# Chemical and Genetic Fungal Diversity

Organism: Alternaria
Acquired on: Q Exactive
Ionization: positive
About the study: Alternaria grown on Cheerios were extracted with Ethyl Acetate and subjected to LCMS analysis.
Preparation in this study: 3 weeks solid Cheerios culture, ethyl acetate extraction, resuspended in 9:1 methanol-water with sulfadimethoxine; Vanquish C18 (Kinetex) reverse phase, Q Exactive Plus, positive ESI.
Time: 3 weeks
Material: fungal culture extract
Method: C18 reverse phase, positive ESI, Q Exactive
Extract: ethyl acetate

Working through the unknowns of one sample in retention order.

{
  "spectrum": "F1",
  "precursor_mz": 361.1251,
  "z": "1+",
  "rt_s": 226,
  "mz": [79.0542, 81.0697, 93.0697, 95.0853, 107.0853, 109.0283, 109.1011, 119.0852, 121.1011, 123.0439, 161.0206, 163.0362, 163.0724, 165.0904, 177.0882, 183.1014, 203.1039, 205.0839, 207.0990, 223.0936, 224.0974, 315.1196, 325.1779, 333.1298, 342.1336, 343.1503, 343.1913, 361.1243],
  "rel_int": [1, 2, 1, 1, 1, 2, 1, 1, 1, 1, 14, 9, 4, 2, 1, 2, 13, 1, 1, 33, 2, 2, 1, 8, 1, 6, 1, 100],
  "label": ["", "C6H9+", "", "", "", "C6H5O2+", "", "", "", "", "C7H6NaO3+", "C7H8NaO3+", "C8H12NaO2+", "C10H13O2+", "C9H14NaO2+", "C10H15O3+", "C11H16NaO2+", "", "C10H16NaO3+", "C10H16NaO4+", "", "C16H20NaO5+ (loss of CH2O2)", "", "C16H22NaO6+ (loss of CO)", "", "", "", "C17H22NaO7+ (precursor)"]
}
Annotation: Best ion formula, uncertain: C17H22NaO7+. Estimated probability 0.88.

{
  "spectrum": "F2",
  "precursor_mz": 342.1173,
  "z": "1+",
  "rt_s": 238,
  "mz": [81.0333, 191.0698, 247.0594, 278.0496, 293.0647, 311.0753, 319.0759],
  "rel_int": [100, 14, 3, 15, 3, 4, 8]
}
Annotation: Candidate ion formulas, none certain: C15H20NO8+ 0.51. If right, neutral C15H16O8, [M+NH4]+. If C15H20NO8+: fragments: 311.0753 C14H15O8+, 191.0698 C11H11O3+, 81.0333 C5H5O+. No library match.

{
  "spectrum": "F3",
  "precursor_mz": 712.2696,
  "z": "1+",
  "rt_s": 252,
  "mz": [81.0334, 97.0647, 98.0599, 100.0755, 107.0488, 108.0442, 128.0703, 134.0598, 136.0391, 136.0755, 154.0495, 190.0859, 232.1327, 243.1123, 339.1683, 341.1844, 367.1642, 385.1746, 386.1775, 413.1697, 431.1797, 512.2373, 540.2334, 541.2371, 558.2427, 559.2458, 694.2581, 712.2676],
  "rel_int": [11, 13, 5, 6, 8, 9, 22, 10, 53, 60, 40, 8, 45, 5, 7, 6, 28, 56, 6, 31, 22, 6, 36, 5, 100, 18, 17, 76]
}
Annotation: Losses from the precursor: H2O to 694.2581. Candidate ion formulas, none certain: C35H42N3O13+ 0.60. If right, neutral C35H41N3O13, [M+H]+. If C35H42N3O13+: main product ions: 694.2581 C35H40N3O12+, 558.2427 C28H36N3O9+, 540.2334 C28H34N3O8+, 512.2373 C27H34N3O7+, 431.1797 C22H27N2O7+, 413.1697 C22H25N2O6+, 385.1746 C21H25N2O5+, 367.1642 C21H23N2O4+, 341.1844 C20H25N2O3+, 339.1683 C20H23N2O3+, 243.1123 C14H15N2O2+, 232.1327 C14H18NO2+, 190.0859 C11H12NO2+, 154.0495 C7H8NO3+, 136.0755 C8H10NO+, 136.0391 C7H6NO2+, 134.0598 C8H8NO+, 128.0703 C6H10NO2+, 108.0442 C6H6NO+, 107.0488 C7H7O+, 100.0755 C5H10NO+, 98.0599 C5H8NO+, 97.0647 C6H9O+, 81.0334 C5H5O+. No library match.

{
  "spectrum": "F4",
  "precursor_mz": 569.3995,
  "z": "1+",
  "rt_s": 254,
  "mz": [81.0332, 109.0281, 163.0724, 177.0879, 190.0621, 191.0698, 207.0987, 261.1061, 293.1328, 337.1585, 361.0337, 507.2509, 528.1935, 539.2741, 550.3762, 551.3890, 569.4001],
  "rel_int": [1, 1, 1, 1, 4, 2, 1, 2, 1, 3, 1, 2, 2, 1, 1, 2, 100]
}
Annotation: Losses from the precursor: H2O to 551.3890. Small ions: 109.0281 C6H5O2+, 81.0332 C5H5O+. No confident formula. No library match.

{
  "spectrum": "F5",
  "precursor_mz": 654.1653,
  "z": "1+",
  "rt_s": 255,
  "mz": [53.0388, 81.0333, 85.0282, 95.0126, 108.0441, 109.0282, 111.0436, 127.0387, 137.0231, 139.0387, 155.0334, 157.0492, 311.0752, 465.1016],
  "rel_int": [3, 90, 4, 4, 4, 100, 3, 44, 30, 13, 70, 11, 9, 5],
  "label": ["", "C5H5O+", "C4H5O2+", "", "", "C6H5O2+", "", "C6H7O3+", "C7H5O3+", "C7H7O3+", "C7H7O4+", "C7H9O4+", "C14H15O8+", "C21H21O12+"]
}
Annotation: Best ion formula, uncertain: C28H32NO17+. Estimated probability 0.63.

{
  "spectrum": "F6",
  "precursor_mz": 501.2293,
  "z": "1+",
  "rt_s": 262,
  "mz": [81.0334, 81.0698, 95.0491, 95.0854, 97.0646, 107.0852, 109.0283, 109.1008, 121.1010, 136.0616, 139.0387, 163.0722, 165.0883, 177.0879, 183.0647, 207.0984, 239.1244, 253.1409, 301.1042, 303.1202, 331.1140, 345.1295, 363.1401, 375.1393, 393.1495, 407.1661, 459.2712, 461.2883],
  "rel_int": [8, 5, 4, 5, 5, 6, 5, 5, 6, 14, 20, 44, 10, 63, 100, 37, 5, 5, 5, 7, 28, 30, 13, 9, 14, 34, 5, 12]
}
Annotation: Small ions: 139.0387 C7H7O3+, 136.0616 C5H6N5+, 109.1008 C8H13+, 109.0283 C6H5O2+, 107.0852 C8H11+, 81.0698 C6H9+, 81.0334 C5H5O+. No confident formula. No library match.

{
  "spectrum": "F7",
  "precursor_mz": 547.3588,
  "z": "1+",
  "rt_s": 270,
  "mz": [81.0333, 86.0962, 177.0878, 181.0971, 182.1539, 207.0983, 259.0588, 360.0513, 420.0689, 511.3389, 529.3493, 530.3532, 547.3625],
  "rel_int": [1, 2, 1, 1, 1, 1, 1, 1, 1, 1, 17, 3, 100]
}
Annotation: Losses from the precursor: H2O to 529.3493. Small ions: 86.0962 C5H12N+. No confident formula. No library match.

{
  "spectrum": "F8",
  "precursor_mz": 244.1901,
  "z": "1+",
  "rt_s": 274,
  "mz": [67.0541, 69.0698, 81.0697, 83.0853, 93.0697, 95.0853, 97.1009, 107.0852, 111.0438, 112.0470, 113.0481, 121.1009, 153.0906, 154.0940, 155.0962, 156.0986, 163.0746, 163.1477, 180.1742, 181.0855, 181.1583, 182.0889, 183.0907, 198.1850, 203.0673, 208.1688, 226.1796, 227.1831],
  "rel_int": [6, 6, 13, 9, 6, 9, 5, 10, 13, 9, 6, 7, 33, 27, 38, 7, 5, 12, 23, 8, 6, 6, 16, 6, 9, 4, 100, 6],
  "label": ["C5H7+", "C5H9+", "C6H9+", "C6H11+", "C7H9+", "C7H11+", "C7H13+", "C8H11+", "C6H7O2+", "", "", "", "", "", "", "", "", "C12H19+ (loss of CH7NO3)", "C12H22N+ (loss of CH2O2 + H2O)", "", "C12H21O+ (loss of CH5NO2)", "", "", "C12H24NO+ (loss of CH2O2)", "", "C13H22NO+ (loss of 2 H2O)", "C13H24NO2+ (loss of H2O)", ""]
}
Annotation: [M+H]+ of C13H25NO3; a weak lead is N-Undecanoylglycine, CCCCCCCCCCC(=O)NCC(=O)O or something close to it. Estimated probability 0.52.
Chance of each structure for C13H25NO3 [M+H]+: 0.52 N-Undecanoylglycine, CCCCCCCCCCC(=O)NCC(=O)O; 0.48 other

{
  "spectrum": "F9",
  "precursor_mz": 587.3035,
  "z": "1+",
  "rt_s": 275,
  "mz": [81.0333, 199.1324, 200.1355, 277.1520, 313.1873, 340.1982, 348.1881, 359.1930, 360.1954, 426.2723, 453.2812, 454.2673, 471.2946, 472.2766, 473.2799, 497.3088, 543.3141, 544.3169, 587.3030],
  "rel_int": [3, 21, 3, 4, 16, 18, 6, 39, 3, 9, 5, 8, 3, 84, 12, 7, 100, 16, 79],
  "label": ["", "C11H19O3+", "", "", "", "C18H27N3NaO2+", "C16H27N3NaO4+", "C18H28N2NaO4+", "", "C23H37N3NaO3+", "", "", "", "C24H39N3NaO5+", "", "C26H42N4NaO4+ (loss of C2H2O4)", "C27H44N4NaO6+ (loss of CO2)", "", "C28H44N4NaO8+ (precursor)"]
}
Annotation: Ion C28H44N4NaO8+, likely [M+Na]+ of C28H44N4O8; structure open. This ion alone may not settle the call. Estimated probability 0.74.

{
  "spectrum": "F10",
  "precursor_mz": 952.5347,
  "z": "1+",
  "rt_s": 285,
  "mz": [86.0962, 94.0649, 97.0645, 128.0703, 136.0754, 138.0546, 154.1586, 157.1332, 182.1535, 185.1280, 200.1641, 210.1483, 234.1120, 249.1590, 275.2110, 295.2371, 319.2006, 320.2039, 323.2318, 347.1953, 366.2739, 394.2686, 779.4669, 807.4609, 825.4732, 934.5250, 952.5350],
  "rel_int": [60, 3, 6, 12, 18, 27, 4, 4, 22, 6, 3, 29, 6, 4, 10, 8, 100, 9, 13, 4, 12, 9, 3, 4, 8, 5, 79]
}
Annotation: Small ions: 138.0546 C7H8NO2+, 136.0754 C8H10NO+, 128.0703 C6H10NO2+, 97.0645 C6H9O+, 86.0962 C5H12N+. No confident formula. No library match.

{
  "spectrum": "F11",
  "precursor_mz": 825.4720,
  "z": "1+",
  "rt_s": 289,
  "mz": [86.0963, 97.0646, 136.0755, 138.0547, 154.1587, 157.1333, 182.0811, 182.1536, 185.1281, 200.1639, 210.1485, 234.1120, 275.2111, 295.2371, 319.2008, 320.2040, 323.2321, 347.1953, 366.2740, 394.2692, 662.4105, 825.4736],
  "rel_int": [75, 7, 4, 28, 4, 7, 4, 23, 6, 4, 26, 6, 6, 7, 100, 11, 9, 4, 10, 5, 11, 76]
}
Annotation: Small ions: 157.1333 C8H17N2O+, 138.0547 C7H8NO2+, 97.0646 C6H9O+, 86.0963 C5H12N+. No confident formula. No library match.

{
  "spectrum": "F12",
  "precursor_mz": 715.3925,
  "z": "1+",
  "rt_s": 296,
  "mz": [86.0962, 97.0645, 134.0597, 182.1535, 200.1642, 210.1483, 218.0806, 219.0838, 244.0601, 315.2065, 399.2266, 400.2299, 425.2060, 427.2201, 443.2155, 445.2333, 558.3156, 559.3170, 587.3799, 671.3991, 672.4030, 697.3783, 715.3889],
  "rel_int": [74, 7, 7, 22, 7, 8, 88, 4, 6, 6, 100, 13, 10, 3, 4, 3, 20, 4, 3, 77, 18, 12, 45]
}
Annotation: Small ions: 97.0645 C6H9O+, 86.0962 C5H12N+. No confident formula. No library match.

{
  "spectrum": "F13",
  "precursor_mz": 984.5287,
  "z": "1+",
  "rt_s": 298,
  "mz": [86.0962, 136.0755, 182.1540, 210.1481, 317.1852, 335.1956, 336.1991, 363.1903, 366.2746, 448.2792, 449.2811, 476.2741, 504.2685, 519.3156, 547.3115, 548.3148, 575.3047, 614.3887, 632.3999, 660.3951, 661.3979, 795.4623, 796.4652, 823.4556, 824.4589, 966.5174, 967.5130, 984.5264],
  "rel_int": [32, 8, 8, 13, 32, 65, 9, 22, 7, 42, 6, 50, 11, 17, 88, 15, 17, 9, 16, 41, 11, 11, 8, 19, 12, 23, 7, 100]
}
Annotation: Losses from the precursor: H2O to 966.5174. Small ions: 136.0755 C8H10NO+, 86.0962 C5H12N+. No confident formula. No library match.

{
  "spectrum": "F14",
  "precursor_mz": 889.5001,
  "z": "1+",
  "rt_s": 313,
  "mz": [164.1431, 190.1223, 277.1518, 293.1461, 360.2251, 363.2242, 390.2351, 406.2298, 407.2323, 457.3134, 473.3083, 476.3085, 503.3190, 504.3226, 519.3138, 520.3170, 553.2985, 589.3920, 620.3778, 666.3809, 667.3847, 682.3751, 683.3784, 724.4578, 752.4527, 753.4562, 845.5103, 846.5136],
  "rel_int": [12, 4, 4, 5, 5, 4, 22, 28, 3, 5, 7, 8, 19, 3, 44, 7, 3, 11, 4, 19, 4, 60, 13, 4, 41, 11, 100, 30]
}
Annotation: Losses from the precursor: CO2 to 845.5103. Small ions: 164.1431 C11H18N+. No confident formula. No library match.

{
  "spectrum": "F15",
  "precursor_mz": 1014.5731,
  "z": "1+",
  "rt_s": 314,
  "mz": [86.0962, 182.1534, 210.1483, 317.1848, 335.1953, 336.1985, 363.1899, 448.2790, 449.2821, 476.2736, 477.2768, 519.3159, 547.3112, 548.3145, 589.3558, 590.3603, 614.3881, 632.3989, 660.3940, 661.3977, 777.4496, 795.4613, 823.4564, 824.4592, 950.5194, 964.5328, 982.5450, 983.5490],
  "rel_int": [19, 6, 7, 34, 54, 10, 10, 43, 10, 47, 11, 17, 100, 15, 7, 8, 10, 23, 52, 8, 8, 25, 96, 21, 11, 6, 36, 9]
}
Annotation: Losses from the precursor: CH4O to 982.5450. Small ions: 86.0962 C5H12N+. No confident formula. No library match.

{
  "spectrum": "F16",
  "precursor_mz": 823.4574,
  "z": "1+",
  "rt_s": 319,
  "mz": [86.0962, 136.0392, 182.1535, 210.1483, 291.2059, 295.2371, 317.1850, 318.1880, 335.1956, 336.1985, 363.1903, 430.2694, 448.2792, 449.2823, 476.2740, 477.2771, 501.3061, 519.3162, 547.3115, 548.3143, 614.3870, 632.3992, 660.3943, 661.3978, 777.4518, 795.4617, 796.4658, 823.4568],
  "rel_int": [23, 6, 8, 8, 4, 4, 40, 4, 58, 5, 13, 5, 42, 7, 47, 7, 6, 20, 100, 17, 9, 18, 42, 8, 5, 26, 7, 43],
  "label": ["C5H12N+", "C7H6NO2+", "C11H20NO+", "C12H20NO2+", "C17H27N2O2+", "", "C18H25N2O3+", "", "C18H27N2O4+", "", "C19H27N2O5+", "C24H36N3O4+", "C24H38N3O5+", "", "C25H38N3O6+", "", "", "", "C28H43N4O7+", "", "", "C33H54N5O7+", "C34H54N5O8+", "", "C42H61N6O8+ (loss of CH2O2)", "C42H63N6O9+ (loss of CO)", "", "C43H63N6O10+ (precursor)"]
}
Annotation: Best ion formula, uncertain: C43H63N6O10+. Estimated probability 0.67.

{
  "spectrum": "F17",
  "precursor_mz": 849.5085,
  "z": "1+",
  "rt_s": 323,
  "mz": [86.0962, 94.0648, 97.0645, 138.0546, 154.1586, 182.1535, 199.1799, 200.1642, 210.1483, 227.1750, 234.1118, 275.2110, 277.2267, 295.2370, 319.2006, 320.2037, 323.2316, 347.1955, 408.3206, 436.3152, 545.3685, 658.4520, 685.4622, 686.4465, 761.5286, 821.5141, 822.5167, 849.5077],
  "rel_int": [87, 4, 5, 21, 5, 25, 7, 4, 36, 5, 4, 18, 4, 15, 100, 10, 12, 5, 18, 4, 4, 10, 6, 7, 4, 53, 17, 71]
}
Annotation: Losses from the precursor: CO to 821.5141. Small ions: 138.0546 C7H8NO2+, 97.0645 C6H9O+, 86.0962 C5H12N+. No confident formula. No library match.

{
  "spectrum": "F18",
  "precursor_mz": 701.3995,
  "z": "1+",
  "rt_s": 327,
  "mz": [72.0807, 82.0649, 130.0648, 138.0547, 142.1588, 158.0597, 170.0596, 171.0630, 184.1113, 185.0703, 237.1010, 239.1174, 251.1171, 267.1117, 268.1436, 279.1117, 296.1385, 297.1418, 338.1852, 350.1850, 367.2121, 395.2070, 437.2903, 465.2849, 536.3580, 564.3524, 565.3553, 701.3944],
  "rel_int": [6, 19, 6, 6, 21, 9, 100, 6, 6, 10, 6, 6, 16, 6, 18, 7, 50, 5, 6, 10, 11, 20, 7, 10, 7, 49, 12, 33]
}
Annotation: Small ions: 142.1588 C9H20N+, 138.0547 C7H8NO2+, 130.0648 C9H8N+, 82.0649 C5H8N+, 72.0807 C4H10N+. No confident formula. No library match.

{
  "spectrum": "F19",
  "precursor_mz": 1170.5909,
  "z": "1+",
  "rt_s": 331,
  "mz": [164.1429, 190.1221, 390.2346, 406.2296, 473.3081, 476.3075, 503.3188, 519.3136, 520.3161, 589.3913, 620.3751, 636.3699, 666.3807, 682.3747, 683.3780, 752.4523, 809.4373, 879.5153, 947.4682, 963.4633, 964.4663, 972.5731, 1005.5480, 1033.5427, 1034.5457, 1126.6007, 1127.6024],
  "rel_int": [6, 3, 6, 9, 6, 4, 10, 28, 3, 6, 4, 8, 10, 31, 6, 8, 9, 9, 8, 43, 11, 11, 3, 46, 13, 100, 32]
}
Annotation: Losses from the precursor: CO2 to 1126.6007. Small ions: 164.1429 C11H18N+. No confident formula. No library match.
